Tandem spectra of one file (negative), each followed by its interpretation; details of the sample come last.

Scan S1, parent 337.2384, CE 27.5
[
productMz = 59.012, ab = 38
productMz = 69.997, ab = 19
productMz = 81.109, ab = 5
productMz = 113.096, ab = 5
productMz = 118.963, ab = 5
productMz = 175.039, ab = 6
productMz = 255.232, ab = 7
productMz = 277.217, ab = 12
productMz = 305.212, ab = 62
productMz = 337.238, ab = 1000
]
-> Precursor loses CH4O to 305.212, C2H4O2 to 277.217.

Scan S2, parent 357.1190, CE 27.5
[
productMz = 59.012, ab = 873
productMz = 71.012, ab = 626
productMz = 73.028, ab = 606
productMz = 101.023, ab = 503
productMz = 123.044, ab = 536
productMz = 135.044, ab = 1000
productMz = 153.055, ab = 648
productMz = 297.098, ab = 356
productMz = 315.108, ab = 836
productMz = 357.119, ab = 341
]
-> Precursor loses C2H2O to 315.108, C2H4O2 to 297.098.

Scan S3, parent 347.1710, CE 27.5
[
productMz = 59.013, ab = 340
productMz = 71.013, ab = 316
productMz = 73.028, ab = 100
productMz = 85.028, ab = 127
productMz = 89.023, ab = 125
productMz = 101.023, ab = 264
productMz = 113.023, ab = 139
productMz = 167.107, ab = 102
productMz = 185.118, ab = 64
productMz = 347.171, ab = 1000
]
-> Precursor loses C6H10O5 to 185.118, C6H12O6 to 167.107.

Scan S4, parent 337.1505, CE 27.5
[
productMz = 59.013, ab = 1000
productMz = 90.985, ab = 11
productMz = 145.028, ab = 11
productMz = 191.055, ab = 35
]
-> Best ion formula, uncertain: C14H25O9-.

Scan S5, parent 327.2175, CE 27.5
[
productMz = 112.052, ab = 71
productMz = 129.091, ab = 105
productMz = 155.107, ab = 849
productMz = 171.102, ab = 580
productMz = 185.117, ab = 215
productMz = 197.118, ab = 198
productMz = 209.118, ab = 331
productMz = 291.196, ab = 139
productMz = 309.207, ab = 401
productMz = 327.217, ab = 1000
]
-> Precursor loses H2O to 309.207, 2 H2O to 291.196. Small ions: 112.052 C4H6N3O-.

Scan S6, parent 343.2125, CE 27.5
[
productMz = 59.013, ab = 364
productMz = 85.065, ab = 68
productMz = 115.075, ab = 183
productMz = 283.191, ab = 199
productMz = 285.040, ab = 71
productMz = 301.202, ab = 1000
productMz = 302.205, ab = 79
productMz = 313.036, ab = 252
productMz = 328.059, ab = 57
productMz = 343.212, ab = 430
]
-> Precursor loses C2H2O to 301.202, C2H4O2 to 283.191.

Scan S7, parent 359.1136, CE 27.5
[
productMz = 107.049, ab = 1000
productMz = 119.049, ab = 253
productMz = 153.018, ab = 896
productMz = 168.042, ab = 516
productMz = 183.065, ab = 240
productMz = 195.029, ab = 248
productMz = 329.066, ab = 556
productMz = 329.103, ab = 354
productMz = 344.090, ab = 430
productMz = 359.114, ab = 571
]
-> Composition C19H19O7-; not identified further.

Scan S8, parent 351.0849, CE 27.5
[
productMz = 59.012, ab = 182
productMz = 110.000, ab = 331
productMz = 151.001, ab = 167
productMz = 153.018, ab = 678
productMz = 160.985, ab = 707
productMz = 207.998, ab = 282
productMz = 222.986, ab = 137
productMz = 321.038, ab = 524, id = C16H8F3O4-
productMz = 336.062, ab = 1000, id = C17H11F3O4-•
productMz = 351.085, ab = 961, id = precursor
]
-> Best ion formula, uncertain: C18H14F3O4-. Estimated probability 0.53.
Chance of each structure for C18H15F3O4 [M-H]-: COc1cc(C=CC(=O)c2ccc(C(F)(F)F)cc2)cc(OC)c1O 0.14 | COc1cc(O)c(C(=O)C=Cc2cccc(C(F)(F)F)c2)cc1OC 0.03 | COc1cc(O)c(C(=O)C=Cc2ccc(C(F)(F)F)cc2)cc1OC 0.03 | not listed 0.80

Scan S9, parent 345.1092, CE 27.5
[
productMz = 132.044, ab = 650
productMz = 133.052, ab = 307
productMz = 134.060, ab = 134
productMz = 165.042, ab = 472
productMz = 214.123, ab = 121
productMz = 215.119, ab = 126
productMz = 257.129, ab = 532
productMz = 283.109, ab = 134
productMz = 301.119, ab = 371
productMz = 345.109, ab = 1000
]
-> Precursor loses CO2 to 301.119. Small ions: 165.042 C6H5N4O2-, 133.052 C6H5N4-.

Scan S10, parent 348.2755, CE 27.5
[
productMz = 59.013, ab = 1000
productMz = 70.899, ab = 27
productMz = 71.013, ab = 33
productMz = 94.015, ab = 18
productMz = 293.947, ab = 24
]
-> Best ion formula, uncertain: C18H38NO5-.

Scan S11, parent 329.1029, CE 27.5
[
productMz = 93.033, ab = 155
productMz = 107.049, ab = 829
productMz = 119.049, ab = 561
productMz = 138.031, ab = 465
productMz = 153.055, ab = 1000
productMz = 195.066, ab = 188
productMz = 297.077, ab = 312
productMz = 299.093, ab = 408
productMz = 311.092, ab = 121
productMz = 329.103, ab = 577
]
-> C18H17O6-; most likely C18H18O6 as [M-H]-. No structure assigned.

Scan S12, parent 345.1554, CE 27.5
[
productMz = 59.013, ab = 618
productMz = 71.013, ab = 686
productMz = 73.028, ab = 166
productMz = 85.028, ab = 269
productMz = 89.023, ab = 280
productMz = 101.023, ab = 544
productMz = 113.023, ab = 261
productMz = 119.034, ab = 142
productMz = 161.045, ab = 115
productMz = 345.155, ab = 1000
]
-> Best ion formula, uncertain: C16H25O8-. The call may need more than this one scan.

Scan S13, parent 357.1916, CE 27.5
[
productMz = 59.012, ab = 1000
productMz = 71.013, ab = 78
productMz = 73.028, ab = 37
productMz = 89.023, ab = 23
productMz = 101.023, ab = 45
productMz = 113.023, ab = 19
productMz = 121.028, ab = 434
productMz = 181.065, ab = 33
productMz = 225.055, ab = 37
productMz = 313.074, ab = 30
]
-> Best ion formula, uncertain: C18H29O7-. The call may need more than this one scan.

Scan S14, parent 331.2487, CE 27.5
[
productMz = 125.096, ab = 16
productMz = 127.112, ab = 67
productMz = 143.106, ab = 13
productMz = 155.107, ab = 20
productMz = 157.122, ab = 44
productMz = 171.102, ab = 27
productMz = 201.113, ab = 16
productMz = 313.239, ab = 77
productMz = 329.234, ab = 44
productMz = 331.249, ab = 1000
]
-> Precursor loses H2O to 313.239.

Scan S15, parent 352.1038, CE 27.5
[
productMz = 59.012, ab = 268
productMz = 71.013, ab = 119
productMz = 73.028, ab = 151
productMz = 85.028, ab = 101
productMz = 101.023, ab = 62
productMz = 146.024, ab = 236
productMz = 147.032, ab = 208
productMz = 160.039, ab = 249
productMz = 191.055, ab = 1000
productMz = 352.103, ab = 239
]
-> Best ion formula, uncertain: C16H18NO8-. The call may need more than this one scan.

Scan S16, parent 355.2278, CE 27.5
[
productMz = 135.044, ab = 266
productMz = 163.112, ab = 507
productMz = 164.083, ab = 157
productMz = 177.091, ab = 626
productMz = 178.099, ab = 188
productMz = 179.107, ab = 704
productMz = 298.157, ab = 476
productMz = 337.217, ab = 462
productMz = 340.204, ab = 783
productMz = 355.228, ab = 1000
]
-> Precursor loses H2O to 337.217.

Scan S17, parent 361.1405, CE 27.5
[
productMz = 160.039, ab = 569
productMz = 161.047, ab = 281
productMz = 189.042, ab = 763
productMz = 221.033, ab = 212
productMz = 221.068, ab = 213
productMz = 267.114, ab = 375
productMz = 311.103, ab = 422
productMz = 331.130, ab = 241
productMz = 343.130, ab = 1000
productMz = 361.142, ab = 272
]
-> Precursor loses H2O to 343.130, CH2O to 331.130.

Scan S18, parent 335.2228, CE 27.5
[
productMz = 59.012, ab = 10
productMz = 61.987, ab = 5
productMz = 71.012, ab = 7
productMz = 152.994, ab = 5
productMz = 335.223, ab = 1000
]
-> Composition C20H31O4-; not identified further.

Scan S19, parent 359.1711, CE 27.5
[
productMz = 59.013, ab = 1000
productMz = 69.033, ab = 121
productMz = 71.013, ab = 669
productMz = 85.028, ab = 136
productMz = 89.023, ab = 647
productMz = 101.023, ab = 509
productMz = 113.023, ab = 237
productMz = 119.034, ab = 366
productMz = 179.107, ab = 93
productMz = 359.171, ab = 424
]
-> Best ion formula, uncertain: C17H27O8-. The call may need more than this one scan.

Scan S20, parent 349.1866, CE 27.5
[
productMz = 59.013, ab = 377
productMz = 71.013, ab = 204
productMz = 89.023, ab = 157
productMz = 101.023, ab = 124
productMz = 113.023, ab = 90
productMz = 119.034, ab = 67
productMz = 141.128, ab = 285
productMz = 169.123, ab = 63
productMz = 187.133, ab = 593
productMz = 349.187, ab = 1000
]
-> Precursor loses C6H10O5 to 187.133, C6H12O6 to 169.123.

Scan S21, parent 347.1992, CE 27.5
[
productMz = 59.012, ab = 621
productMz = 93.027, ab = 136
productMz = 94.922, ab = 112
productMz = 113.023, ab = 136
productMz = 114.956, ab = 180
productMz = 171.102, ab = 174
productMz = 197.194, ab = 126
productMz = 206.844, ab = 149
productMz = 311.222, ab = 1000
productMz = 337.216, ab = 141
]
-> Best ion formula, uncertain: C18H32ClO4-.

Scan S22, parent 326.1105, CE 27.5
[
productMz = 50.950, ab = 24
productMz = 59.012, ab = 102
productMz = 62.067, ab = 23
productMz = 116.900, ab = 24
productMz = 134.046, ab = 1000, id = C4H8NO4-
productMz = 151.838, ab = 29
productMz = 164.034, ab = 33
productMz = 302.183, ab = 27
]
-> Likely Adenosine, Nc1ncnc2c1ncn2C1OC(CO)C(O)C1O (C10H13N5O4, [M+CH3COO]-). Class: Purine nucleosides. Estimated probability 0.71.
Chance of each structure for C10H13N5O4 [M+CH3COO]-: Adenosine, Nc1ncnc2c1ncn2C1OC(CO)C(O)C1O 0.71 | not listed 0.29

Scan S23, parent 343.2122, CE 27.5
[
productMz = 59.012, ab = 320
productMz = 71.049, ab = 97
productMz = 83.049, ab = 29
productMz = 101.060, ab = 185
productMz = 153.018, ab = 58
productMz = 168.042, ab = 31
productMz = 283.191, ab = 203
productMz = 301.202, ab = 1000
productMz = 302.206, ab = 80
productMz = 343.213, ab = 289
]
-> Precursor loses C2H2O to 301.202, C2H4O2 to 283.191.

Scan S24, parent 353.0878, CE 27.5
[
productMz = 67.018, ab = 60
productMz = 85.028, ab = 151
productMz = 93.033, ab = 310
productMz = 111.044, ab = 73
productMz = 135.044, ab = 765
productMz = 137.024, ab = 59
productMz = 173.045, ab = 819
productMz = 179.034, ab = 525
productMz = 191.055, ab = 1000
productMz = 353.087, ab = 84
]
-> Best ion formula, uncertain: C16H17O9-. The call may need more than this one scan.

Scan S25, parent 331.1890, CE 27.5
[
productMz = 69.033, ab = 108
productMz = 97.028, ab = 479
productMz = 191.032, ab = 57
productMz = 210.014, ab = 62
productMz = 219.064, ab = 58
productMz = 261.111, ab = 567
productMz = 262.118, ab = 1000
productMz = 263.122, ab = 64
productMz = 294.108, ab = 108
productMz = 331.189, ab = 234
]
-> No annotation.

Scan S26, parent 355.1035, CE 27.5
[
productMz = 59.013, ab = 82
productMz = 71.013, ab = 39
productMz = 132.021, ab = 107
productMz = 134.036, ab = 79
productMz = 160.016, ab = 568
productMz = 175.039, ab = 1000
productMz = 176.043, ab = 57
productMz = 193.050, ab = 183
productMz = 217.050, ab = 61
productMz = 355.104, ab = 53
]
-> Best ion formula, uncertain: C16H19O9-. The call may need more than this one scan.

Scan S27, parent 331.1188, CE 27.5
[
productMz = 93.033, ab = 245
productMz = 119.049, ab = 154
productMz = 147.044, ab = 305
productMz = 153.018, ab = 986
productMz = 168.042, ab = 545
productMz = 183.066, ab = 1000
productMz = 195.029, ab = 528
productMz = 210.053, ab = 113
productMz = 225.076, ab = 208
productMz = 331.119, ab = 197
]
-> Composition C18H19O6-; not identified further.

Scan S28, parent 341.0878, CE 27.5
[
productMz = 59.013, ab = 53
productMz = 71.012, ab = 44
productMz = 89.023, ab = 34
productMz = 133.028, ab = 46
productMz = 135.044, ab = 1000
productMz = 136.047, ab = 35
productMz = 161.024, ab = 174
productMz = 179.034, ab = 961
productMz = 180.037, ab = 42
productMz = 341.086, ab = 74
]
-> Precursor loses C6H10O5 to 179.034, C6H12O6 to 161.024.

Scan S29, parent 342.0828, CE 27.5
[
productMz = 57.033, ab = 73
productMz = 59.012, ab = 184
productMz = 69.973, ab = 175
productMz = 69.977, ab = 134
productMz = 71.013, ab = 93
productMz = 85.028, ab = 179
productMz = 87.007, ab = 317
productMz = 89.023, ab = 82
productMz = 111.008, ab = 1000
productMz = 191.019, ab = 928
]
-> C14H16NO9-; most likely C14H17NO9 as [M-H]-. No structure assigned.

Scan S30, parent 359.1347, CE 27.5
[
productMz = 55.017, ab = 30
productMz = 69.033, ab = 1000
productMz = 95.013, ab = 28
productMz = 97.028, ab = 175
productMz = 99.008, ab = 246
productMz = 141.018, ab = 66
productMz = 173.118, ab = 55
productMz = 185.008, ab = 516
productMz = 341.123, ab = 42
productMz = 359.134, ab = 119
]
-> Best ion formula, uncertain: C16H23O9-.

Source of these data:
Source given for the study: Portulaca oleracea
Acquired on: Q Exactive
Project: Reference metabolome of Portulaca oleracea, several tissues, redundant spectra removed
